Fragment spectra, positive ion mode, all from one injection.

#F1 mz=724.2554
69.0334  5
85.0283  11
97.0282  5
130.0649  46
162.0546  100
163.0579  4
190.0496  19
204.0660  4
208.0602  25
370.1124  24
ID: By mass alone: 130.0649 C9H8N+, 85.0283 C4H5O2+. Often a marker: 130.0649 (indole methylene); isomers are possible. Collision energy 27.5.

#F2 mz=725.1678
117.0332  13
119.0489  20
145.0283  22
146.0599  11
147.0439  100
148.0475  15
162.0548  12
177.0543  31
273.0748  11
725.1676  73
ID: Unassigned. Collision energy 27.5.

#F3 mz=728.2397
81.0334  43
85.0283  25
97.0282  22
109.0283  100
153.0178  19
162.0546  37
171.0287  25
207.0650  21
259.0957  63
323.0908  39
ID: Ion formula probably C32H42NO18+. Collision energy 27.5.
Peak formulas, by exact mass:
81.0334: C5H5O+
85.0283: C4H5O2+
97.0282: C5H5O2+
109.0283: C6H5O2+
153.0178: C7H5O4+
162.0546: C9H8NO2+
171.0287: C7H7O5+
207.0650: C11H11O4+
259.0957: C15H15O4+
323.0908: C19H15O5+

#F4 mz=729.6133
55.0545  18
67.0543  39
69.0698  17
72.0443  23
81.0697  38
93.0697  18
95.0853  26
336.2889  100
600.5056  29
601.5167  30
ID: By mass alone: 95.0853 C7H11+, 93.0697 C7H9+, 81.0697 C6H9+, 72.0443 C3H6NO+, 69.0698 C5H9+, 67.0543 C5H7+, 55.0545 C4H7+. Collision energy 27.5.

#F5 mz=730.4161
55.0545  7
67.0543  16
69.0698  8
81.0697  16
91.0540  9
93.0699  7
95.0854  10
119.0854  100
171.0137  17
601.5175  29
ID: Tentative formulas, best first: C40H60NO11+ (score 0.53, explains 85%). Under C40H60NO11+: fragments: 171.0137 C3H7O8+, 119.0854 C9H11+, 95.0854 C7H11+, 93.0699 C7H9+, 91.0540 C7H7+, 81.0697 C6H9+, 69.0698 C5H9+, 67.0543 C5H7+, 55.0545 C4H7+. Collision energy 27.5.

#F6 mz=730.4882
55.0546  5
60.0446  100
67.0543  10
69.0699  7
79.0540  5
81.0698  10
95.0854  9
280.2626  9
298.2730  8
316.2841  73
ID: Tentative formulas, best first: C42H68NO9+ (score 0.82, explains 94%). If right, neutral C42H67NO9, [M+H]+. Under C42H68NO9+: fragments: 316.2841 C18H38NO3+, 298.2730 C18H36NO2+, 280.2626 C18H34NO+, 95.0854 C7H11+, 81.0698 C6H9+, 79.0540 C6H7+, 69.0699 C5H9+, 67.0543 C5H7+, 60.0446 C2H6NO+, 55.0546 C4H7+. Collision energy 27.5.

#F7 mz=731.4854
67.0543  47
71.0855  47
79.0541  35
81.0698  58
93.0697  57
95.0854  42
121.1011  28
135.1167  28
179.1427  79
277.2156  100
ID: Tentative formulas, best first: C39H72O10P+ (score 0.70, explains 100%); C46H67O7+ (score 0.11, explains 100%); C44H68NaO7+ (score 0.10, explains 100%). If right, neutral C39H71O10P, [M+H]+. Under C39H72O10P+: fragments: 277.2156 C18H29O2+, 179.1427 C12H19O+, 135.1167 C10H15+, 121.1011 C9H13+, 95.0854 C7H11+, 93.0697 C7H9+, 81.0698 C6H9+, 79.0541 C6H7+, 71.0855 C5H11+, 67.0543 C5H7+. Collision energy 27.5.

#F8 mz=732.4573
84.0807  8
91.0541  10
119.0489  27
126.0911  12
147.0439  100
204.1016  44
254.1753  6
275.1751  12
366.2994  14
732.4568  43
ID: By mass alone: 126.0911 C7H12NO+, 91.0541 C7H7+, 84.0807 C5H10N+. Tentative formulas, best first: C43H62N3O7+ (score 0.09, explains 97%). Collision energy 27.5.

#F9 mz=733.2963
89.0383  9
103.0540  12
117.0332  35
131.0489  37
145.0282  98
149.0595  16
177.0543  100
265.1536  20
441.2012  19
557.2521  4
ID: By mass alone: 103.0540 C8H7+, 89.0383 C7H5+. Tentative formulas, best first: C39H45N2O12+ (score 0.24, explains 100%). Collision energy 27.5.

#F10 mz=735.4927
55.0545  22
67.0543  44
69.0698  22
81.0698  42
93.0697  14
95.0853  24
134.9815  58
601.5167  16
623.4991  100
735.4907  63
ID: By mass alone: 95.0853 C7H11+, 93.0697 C7H9+, 81.0698 C6H9+, 69.0698 C5H9+, 67.0543 C5H7+, 55.0545 C4H7+. Tentative formulas, best first: C40H73NaO8P+ (score 0.11, explains 97%). Collision energy 27.5.

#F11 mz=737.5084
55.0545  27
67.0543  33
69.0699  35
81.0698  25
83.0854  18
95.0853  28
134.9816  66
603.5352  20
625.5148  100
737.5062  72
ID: Ion C40H75NaO8P+, likely [M+Na]+ of C40H75O8P; structure open. Likely class: Glycerophospholipids. Collision energy 27.5.
Possible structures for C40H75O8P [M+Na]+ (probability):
CCCCCCCCC=CCCCCCCCC(=O)OCC(COP(=O)(O)OC)OC(=O)CCCCCCCC=CCCCCCCCC (30%)
CCCCCCCC=CCCCCCCCC(=O)OCC(COP(=O)(O)OC)OC(=O)CCCCCCCC=CCCCCCCCCC (5%)
CCCCCCC=CCCCCCCCC(=O)OCC(COP(=O)(O)OC)OC(=O)CCCCCCCCCC=CCCCCCCCC (3%)
something else (62%)
Peak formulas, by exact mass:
55.0545: C4H7+
67.0543: C5H7+
69.0699: C5H9+
81.0698: C6H9+
83.0854: C6H11+
95.0853: C7H11+
134.9816: CH5NaO4P+
603.5352: C39H71O4+
737.5062: C40H75NaO8P+ (precursor)

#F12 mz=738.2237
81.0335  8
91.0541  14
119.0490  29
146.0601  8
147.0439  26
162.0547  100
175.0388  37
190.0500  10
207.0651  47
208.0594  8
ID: Tentative formulas, best first: C33H40NO18+ (score 0.89, explains 95%). If right, neutral C33H36O18, [M+NH4]+. Under C33H40NO18+: main product ions: 208.0594 C10H10NO4+, 207.0651 C11H11O4+, 190.0500 C10H8NO3+, 175.0388 C10H7O3+, 162.0547 C9H8NO2+, 147.0439 C9H7O2+, 119.0490 C8H7O+, 91.0541 C7H7+, 81.0335 C5H5O+. Collision energy 27.5.

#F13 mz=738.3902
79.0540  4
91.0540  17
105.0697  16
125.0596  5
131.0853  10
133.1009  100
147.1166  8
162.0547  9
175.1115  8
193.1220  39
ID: Tentative formulas, best first: C34H60NO16+ (score 0.76, explains 97%). If right, neutral C34H56O16, [M+NH4]+. Under C34H60NO16+: main product ions: 193.1220 C12H17O2+, 175.1115 C12H15O+, 162.0547 C9H8NO2+, 147.1166 C11H15+, 133.1009 C10H13+, 131.0853 C10H11+, 125.0596 C7H9O2+, 105.0697 C8H9+, 91.0540 C7H7+, 79.0540 C6H7+. Collision energy 27.5.

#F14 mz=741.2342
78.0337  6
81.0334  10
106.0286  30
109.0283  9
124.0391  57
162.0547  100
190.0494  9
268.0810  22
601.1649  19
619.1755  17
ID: By mass alone: 124.0391 C6H6NO2+, 109.0283 C6H5O2+, 81.0334 C5H5O+, 78.0337 C5H4N+. Tentative formulas, best first: C32H41N2O18+ (score 0.33, explains 100%). Collision energy 27.5.

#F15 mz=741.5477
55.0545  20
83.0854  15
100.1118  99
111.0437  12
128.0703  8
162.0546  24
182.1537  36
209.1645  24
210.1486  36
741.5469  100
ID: By mass alone: 128.0703 C6H10NO2+, 111.0437 C6H7O2+, 100.1118 C6H14N+, 83.0854 C6H11+, 55.0545 C4H7+. Collision energy 27.5.

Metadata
Species named by the depositors: Zea mays
Acquired on: Q Exactive
Study: Reference metabolome of Zea mays, several tissues, redundant spectra removed
